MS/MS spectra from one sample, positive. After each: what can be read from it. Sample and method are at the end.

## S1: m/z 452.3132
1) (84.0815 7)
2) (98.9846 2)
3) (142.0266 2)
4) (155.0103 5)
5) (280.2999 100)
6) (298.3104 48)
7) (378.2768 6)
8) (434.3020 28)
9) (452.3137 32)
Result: A weak lead: LPE O-17:1, C22H46NO6P, [M+H]+. Estimated probability 0.64. tR 6.3 min.
Assigned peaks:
452.3137 C22H47NO6P+ precursor
378.2768 C19H41NO4P+
298.3104 C19H40NO+
280.2999 C19H38N+
155.0103 C3H8O5P+
84.0815 C5H10N+

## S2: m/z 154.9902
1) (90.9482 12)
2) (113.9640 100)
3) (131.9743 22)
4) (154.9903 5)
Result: Likely inorganic or metal-containing ion. Estimated probability 0.65. tR 6.7 min.

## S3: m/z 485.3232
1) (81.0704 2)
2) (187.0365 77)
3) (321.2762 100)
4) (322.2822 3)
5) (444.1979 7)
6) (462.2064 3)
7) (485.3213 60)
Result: Tentative formulas, best first: C28H46NaO5+, score 0.10. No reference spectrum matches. tR 6.8 min.

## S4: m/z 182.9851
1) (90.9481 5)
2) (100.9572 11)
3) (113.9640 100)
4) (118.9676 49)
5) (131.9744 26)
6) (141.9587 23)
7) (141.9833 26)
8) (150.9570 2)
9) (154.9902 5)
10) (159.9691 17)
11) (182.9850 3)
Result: Likely inorganic or metal-containing ion. Estimated probability 0.80. tR 6.6 min.

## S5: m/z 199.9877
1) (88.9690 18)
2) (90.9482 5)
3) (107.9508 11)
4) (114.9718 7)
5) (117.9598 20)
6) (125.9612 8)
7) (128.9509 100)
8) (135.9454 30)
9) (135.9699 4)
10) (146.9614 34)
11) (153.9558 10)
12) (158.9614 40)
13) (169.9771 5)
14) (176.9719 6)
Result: Likely inorganic or metal-containing ion. Estimated probability 0.80. tR 6.4 min.

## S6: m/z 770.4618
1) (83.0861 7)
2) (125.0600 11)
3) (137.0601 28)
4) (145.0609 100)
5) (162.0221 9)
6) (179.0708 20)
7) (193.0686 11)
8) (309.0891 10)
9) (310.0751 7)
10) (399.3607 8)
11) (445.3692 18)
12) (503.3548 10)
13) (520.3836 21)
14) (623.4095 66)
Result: Best ion formula, uncertain: C39H68N3O10S+. Another ion of the same compound would help confirm this. Estimated probability 0.64. tR 6.2 min.
Assigned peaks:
623.4095 C34H59N2O6S+
445.3692 C29H49O3+
310.0751 C14H16NO5S+
193.0686 C11H13OS+
179.0708 C10H11O3+
162.0221 C5H8NO3S+
145.0609 C5H9N2O3+
137.0601 C8H9O2+
125.0600 C7H9O2+
83.0861 C6H11+

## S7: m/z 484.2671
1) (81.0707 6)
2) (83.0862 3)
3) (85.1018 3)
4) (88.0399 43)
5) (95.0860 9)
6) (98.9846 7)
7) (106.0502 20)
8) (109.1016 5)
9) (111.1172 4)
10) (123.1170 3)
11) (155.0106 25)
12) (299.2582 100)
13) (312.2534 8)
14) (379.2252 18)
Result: A weak lead: LPS 15:0, C21H42NO9P, [M+H]+. Estimated probability 0.65. tR 6.2 min.
Assigned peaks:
379.2252 C18H36O6P+
312.2534 C18H34NO3+
299.2582 C18H35O3+
155.0106 C3H8O5P+
109.1016 C8H13+
106.0502 C3H8NO3+
98.9846 H4O4P+
95.0860 C7H11+
88.0399 C3H6NO2+
81.0707 C6H9+

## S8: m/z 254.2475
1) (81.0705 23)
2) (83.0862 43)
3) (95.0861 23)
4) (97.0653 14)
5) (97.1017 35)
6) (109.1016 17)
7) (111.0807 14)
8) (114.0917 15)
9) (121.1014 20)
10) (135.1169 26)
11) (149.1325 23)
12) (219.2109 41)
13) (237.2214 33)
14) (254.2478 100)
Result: C16H32NO+; most likely C16H31NO as [M+H]+. No structure assigned. Likely class: Fatty Acyls. Estimated probability 0.74. tR 6.7 min.
Assigned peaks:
254.2478 C16H32NO+ precursor
237.2214 C16H29O+
219.2109 C16H27+
135.1169 C10H15+
121.1014 C9H13+
114.0917 C6H12NO+
111.0807 C7H11O+
109.1016 C8H13+
97.1017 C7H13+
97.0653 C6H9O+
95.0861 C7H11+
83.0862 C6H11+
81.0705 C6H9+

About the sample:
Organism: Mus musculus
Mass spectrometer: Q Exactive
Diet phase: returned to normal diet
Extract: methanol-water (4:1)
Material: feces
Time: day 96
Treatment: normal diet (control)
Method: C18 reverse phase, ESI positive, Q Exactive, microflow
Health: healthy
Project: 09182020 Mouse diet study microflow
